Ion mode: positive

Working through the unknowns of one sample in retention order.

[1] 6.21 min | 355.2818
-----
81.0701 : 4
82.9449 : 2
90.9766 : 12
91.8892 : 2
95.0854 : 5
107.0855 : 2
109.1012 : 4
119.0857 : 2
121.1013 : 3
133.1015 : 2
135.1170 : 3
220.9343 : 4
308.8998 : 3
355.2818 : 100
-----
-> Composition C19H40NaO4+; not identified further. Likely class: Organooxygen compounds. Another ion of the same compound would help confirm this. Estimated probability 0.98.
Assigned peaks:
  355.2818 = precursor
  135.1170 = C10H15+
  133.1015 = C10H13+
  121.1013 = C9H13+
  119.0857 = C9H11+
  109.1012 = C8H13+
  107.0855 = C8H11+
  95.0854 = C7H11+
  81.0701 = C6H9+

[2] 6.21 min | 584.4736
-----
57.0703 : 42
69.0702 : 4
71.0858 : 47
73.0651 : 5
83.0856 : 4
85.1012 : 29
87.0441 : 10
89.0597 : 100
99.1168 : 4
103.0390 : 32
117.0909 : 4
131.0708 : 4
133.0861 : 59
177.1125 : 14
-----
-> [M+NH4]+ of C30H62O9; a weak lead is CCCCCCCCCCCCCCOCCOCCOCCOCCOCCOCCOCCOCCO or something close to it. Likely class: Organooxygen compounds. Estimated probability 0.50.
Candidates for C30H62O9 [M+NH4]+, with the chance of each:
  CCCCCCCCCCCCCCOCCOCCOCCOCCOCCOCCOCCOCCO, p=50%
  not listed, p=50%
Assigned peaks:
  177.1125 = C8H17O4+
  133.0861 = C6H13O3+
  131.0708 = C6H11O3+
  103.0390 = C4H7O3+
  99.1168 = C7H15+
  89.0597 = C4H9O2+
  87.0441 = C4H7O2+
  85.1012 = C6H13+
  83.0856 = C6H11+
  73.0651 = C4H9O+
  71.0858 = C5H11+
  69.0702 = C5H9+
  57.0703 = C4H9+

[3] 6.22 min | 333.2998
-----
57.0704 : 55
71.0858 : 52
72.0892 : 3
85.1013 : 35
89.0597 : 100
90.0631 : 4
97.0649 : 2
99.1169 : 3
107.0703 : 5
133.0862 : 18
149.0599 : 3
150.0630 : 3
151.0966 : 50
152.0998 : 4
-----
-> [M+H]+ of C19H40O4; a weak lead is 2-[2-(2-tridecoxyethoxy)ethoxy]ethanol, CCCCCCCCCCCCCOCCOCCOCCO or something close to it. Likely class: Organooxygen compounds. Estimated probability 0.65.
Candidates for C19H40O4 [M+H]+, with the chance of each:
  2-[2-(2-tridecoxyethoxy)ethoxy]ethanol, CCCCCCCCCCCCCOCCOCCOCCO, p=65%
  2-[2-[2-(11-methyldodecoxy)ethoxy]ethoxy]ethanol, CC(C)CCCCCCCCCCOCCOCCOCCO, p=4%
  not listed, p=31%
Assigned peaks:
  151.0966 = C6H15O4+
  107.0703 = C4H11O3+
  85.1013 = C6H13+
  71.0858 = C5H11+
  57.0704 = C4H9+

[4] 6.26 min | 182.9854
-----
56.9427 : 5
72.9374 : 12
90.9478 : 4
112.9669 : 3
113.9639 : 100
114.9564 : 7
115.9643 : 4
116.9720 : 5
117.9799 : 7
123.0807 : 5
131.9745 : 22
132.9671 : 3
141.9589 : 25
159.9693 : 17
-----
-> Reads as inorganic or metal-containing ion. Estimated probability 0.80.

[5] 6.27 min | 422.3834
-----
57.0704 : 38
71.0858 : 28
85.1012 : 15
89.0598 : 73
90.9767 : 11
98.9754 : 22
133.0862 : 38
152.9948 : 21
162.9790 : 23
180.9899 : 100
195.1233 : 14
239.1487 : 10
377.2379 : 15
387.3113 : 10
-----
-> Composition C23H52NO5+; not identified further. Likely class: Organooxygen compounds. Estimated probability 0.94.
Assigned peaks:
  195.1233 = C8H19O5+
  85.1012 = C6H13+
  71.0858 = C5H11+
  57.0704 = C4H9+

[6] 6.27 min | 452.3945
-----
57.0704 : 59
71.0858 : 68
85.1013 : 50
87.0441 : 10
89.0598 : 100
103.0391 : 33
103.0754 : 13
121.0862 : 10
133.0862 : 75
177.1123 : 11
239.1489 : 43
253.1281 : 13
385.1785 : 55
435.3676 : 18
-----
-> [M+NH4]+ of C24H50O6; a weak lead is CCCCCCCCCCCCCCOCCOCCOCCOCCOCCO or something close to it. Likely class: Organooxygen compounds. Estimated probability 0.57.
Candidates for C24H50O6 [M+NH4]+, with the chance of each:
  CCCCCCCCCCCCCCOCCOCCOCCOCCOCCO, p=57%
  not listed, p=43%
Assigned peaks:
  435.3676 = C24H51O6+
  239.1489 = C10H23O6+
  121.0862 = C5H13O3+
  103.0754 = C5H11O2+
  103.0391 = C4H7O3+
  87.0441 = C4H7O2+
  85.1013 = C6H13+
  71.0858 = C5H11+
  57.0704 = C4H9+

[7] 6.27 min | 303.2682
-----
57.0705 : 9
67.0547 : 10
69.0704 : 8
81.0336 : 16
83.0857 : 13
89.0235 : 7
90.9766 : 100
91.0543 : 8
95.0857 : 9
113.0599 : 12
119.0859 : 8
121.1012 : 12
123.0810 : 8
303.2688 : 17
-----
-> Composition C21H35O+; not identified further. Much of the strong signal is not assigned to this ion.

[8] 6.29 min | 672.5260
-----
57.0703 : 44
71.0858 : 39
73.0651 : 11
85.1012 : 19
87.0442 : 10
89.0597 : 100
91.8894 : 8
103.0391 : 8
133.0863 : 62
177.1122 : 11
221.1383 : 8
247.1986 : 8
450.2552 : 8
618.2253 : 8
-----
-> [M+NH4]+ of C34H70O11; a weak lead is CCCCCCCCCCCCCCOCCOCCOCCOCCOCCOCCOCCOCCOCCOCCO or something close to it. Likely class: Organooxygen compounds. Estimated probability 0.57.
Candidates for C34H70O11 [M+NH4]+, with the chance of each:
  CCCCCCCCCCCCCCOCCOCCOCCOCCOCCOCCOCCOCCOCCOCCO, p=57%
  not listed, p=43%
Assigned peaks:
  221.1383 = C10H21O5+
  177.1122 = C8H17O4+
  133.0863 = C6H13O3+
  103.0391 = C4H7O3+
  89.0597 = C4H9O2+
  87.0442 = C4H7O2+
  85.1012 = C6H13+
  73.0651 = C4H9O+
  71.0858 = C5H11+
  57.0703 = C4H9+

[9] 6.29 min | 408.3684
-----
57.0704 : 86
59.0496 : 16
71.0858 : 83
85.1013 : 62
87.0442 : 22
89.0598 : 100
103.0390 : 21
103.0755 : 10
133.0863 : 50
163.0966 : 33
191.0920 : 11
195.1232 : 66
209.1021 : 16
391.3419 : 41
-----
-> [M+NH4]+ of C22H46O5; a weak lead is 2-[2-[2-(2-tetradecoxyethoxy)ethoxy]ethoxy]ethanol, CCCCCCCCCCCCCCOCCOCCOCCOCCO or something close to it. Likely class: Organooxygen compounds. Estimated probability 0.52.
Candidates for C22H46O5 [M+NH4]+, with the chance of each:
  2-[2-[2-(2-tetradecoxyethoxy)ethoxy]ethoxy]ethanol, CCCCCCCCCCCCCCOCCOCCOCCOCCO, p=20%
  not listed, p=80%
Assigned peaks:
  391.3419 = C22H47O5+
  195.1232 = C8H19O5+
  163.0966 = C7H15O4+
  103.0755 = C5H11O2+
  103.0390 = C4H7O3+
  87.0442 = C4H7O2+
  85.1013 = C6H13+
  71.0858 = C5H11+
  59.0496 = C3H7O+
  57.0704 = C4H9+

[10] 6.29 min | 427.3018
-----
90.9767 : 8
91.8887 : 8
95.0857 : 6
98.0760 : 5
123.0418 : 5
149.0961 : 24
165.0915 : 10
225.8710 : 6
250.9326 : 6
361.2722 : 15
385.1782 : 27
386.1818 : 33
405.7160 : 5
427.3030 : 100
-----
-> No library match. Formula: undetermined. Small ions: 165.0915 C10H13O2+, 149.0961 C10H13O+, 95.0857 C7H11+.

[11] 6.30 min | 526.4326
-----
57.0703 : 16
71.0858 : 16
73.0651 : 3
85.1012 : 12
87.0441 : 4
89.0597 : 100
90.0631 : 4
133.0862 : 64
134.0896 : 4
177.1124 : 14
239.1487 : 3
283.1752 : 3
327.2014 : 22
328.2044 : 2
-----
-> [M+NH4]+ of C27H56O8; a weak lead is CCCCCCCCCCCCCOCCOCCOCCOCCOCCOCCOCCO or something close to it. Likely class: Organooxygen compounds. Estimated probability 0.69.
Candidates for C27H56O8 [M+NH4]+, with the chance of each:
  CCCCCCCCCCCCCOCCOCCOCCOCCOCCOCCOCCO, p=69%
  CC(C)CCCCCCCCCCOCCOCCOCCOCCOCCOCCOCCO, p=4%
  not listed, p=27%
Assigned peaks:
  327.2014 = C14H31O8+
  85.1012 = C6H13+
  71.0858 = C5H11+
  57.0703 = C4H9+

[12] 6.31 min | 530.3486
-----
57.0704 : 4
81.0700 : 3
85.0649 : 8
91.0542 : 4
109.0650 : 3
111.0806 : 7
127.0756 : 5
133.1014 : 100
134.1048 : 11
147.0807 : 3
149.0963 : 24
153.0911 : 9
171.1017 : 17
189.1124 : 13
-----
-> Ion C31H48NO6+, likely [M+NH4]+ of C31H44O6; structure open. Likely class: Benzene and substituted derivatives. Estimated probability 0.89.
Assigned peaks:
  189.1124 = C9H17O4+
  171.1017 = C9H15O3+
  153.0911 = C9H13O2+
  149.0963 = C10H13O+
  133.1014 = C10H13+
  127.0756 = C7H11O2+
  111.0806 = C7H11O+
  91.0542 = C7H7+
  85.0649 = C5H9O+
  57.0704 = C4H9+

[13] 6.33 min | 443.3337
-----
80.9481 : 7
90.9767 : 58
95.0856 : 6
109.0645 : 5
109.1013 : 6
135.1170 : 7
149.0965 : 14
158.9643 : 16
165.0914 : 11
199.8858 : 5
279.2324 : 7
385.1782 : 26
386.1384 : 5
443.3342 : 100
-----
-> Composition C23H48NaO6+; not identified further. Another ion of the same compound would help confirm this.

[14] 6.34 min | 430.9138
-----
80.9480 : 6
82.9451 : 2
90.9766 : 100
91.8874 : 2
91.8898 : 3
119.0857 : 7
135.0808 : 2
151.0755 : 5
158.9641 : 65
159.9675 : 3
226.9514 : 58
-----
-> Likely salt cluster ion: C6H6O12Na7+. Estimated probability 0.84.

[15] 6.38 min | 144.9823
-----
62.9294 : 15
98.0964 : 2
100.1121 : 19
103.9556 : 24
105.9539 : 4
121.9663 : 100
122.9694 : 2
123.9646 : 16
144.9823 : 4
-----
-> Reads as inorganic or metal-containing ion. Estimated probability 0.80.

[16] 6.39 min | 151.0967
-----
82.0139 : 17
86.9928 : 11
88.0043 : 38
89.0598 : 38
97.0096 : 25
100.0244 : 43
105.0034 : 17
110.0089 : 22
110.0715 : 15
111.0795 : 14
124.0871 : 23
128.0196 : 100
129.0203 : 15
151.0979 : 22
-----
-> Composition C6H15O4+; not identified further. Possibly formed in the source. Much of the strong signal is not assigned to this ion.

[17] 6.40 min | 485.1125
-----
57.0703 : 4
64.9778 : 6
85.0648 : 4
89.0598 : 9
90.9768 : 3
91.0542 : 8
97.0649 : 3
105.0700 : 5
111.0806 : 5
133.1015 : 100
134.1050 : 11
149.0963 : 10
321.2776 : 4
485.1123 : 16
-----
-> Tentative composition C23H21F3N2NaO3S+. Another ion of the same compound would help confirm this. Estimated probability 0.79.
Assigned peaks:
  485.1123 = precursor
  149.0963 = C10H13O+
  133.1015 = C10H13+
  111.0806 = C7H11O+
  105.0700 = C8H9+
  91.0542 = C7H7+
  57.0703 = C4H9+

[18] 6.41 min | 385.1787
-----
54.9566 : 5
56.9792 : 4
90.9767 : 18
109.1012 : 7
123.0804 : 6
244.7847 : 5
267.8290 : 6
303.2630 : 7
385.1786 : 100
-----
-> Tentative composition C21H30KO4+. A better scan would help confirm this.

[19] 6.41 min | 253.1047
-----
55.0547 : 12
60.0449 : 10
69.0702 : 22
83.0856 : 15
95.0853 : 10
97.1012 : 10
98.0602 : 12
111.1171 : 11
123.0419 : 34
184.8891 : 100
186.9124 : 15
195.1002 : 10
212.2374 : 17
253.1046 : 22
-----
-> Tentative composition C11H18NaO5+. This spectrum alone may not be enough to confirm it. Much of the strong signal is not assigned to this ion.

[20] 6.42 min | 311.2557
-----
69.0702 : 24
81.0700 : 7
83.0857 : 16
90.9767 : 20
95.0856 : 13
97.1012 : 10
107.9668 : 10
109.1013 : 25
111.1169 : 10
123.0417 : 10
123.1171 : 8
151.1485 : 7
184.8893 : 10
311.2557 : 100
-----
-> Ion C17H36NaO3+, likely [M+Na]+ of C17H36O3; structure open. Another ion of the same compound would help confirm this. Estimated probability 0.78.
Assigned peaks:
  311.2557 = precursor
  151.1485 = C11H19+
  123.1171 = C9H15+
  111.1169 = C8H15+
  109.1013 = C8H13+
  97.1012 = C7H13+
  95.0856 = C7H11+
  83.0857 = C6H11+
  81.0700 = C6H9+
  69.0702 = C5H9+

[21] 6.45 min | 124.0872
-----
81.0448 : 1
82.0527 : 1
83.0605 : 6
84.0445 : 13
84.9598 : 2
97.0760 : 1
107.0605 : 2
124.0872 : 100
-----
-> Tentative composition C6H10N3+.

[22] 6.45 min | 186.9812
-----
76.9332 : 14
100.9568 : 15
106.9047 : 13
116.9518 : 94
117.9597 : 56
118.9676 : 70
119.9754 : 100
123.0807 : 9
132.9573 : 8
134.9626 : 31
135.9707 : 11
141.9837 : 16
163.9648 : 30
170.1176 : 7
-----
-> Reads as inorganic or metal-containing ion. Estimated probability 0.80.

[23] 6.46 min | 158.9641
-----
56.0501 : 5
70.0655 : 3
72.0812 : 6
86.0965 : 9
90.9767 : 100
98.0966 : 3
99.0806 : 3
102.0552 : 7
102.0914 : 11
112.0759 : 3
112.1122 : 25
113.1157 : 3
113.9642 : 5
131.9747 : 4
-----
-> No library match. Formula: undetermined.

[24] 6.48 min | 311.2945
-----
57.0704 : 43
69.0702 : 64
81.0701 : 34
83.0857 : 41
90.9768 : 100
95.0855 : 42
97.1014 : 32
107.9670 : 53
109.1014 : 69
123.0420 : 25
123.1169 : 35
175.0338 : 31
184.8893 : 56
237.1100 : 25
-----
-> Composition C20H39O2+; not identified further.

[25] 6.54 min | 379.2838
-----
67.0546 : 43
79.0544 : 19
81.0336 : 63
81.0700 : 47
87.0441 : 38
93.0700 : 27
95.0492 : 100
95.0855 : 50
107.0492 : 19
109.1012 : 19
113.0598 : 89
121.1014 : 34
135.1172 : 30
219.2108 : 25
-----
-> Tentative composition C23H39O4+. Estimated probability 0.51.
Candidates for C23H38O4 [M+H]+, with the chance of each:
  Persenone A, CCCCCC=CCC=CCCCCCC=CC(=O)CC(O)COC(C)=O, p=20%
  not listed, p=80%
Assigned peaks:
  219.2108 = C16H27+
  135.1172 = C10H15+
  121.1014 = C9H13+
  113.0598 = C6H9O2+
  109.1012 = C8H13+
  107.0492 = C7H7O+
  95.0855 = C7H11+
  95.0492 = C6H7O+
  93.0700 = C7H9+
  87.0441 = C4H7O2+
  81.0700 = C6H9+
  81.0336 = C5H5O+
  79.0544 = C6H7+
  67.0546 = C5H7+

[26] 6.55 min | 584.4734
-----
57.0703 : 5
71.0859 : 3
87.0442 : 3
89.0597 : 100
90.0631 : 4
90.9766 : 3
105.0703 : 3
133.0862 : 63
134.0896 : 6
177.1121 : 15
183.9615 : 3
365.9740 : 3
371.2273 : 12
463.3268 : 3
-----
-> [M+NH4]+ of C30H62O9; a weak lead is CCCCCCCCCCCCCCOCCOCCOCCOCCOCCOCCOCCOCCO or something close to it. Estimated probability 0.59.
Candidates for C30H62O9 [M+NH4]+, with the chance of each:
  CCCCCCCCCCCCCCOCCOCCOCCOCCOCCOCCOCCOCCO, p=59%
  not listed, p=41%
Assigned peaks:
  371.2273 = C16H35O9+
  177.1121 = C8H17O4+
  133.0862 = C6H13O3+
  89.0597 = C4H9O2+
  57.0703 = C4H9+

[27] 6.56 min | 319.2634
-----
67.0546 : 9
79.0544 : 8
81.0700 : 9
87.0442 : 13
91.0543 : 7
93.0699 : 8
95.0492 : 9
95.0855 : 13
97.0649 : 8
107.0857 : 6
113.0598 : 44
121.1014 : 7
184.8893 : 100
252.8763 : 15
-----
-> Tentative composition C21H35O2+. Much of the strong signal is not assigned to this ion.

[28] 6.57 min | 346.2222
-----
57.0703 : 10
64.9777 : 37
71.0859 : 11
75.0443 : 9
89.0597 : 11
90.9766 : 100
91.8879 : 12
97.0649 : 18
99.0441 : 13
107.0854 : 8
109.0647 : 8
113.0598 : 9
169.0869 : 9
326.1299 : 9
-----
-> Tentative composition C17H32NO6+. This spectrum alone may not be enough to confirm it. Much of the strong signal is not assigned to this ion.

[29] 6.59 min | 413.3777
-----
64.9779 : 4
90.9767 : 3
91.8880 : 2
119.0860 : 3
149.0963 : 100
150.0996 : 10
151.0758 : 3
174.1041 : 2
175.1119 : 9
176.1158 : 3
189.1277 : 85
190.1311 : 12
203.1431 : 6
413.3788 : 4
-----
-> [M+H-H2O]+ of C29H50O2; a weak lead is alpha-Tocopherol, Cc1c(C)c2c(c(C)c1O)CCC(C)(CCCC(C)CCCC(C)CCCC(C)C)O2 or something close to it. Likely class: Prenol lipids. Estimated probability 0.60.
Candidates, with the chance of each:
  alpha-Tocopherol, Cc1c(C)c2c(c(C)c1O)CCC(C)(CCCC(C)CCCC(C)CCCC(C)C)O2 as [M+H-H2O]+, p=60%
  2,5,7,8-tetramethyl-2-(4,8,12-trimethyltridecyl)chromene, Cc1cc(C)c2c(c1C)OC(C)(CCCC(C)CCCC(C)CCCC(C)C)C=C2 as [M+H]+ (in silico), p=4%
  2-hexadecyl-2,5,7,8-tetramethyl-3,4-dihydrochromen-6-ol, CCCCCCCCCCCCCCCCC1(C)CCc2c(C)c(O)c(C)c(C)c2O1 as [M+H-H2O]+, p=3%
  Cc1cc(C)c2c(c1C)OC(C)(CCCC(C)CCCC(C)CCCC(C)C)C(O)C2 as [M+H-H2O]+, p=3%
  Cc1c(C)c2c(c(C)c1O)CC(C)(CCCC(C)CCCC(C)CCCC(C)C)OC2 as [M+H-H2O]+, p=3%
  not listed, p=27%
Assigned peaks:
  413.3788 = precursor
  203.1431 = C14H19O+
  189.1277 = C13H17O+
  175.1119 = C12H15O+
  149.0963 = C10H13O+
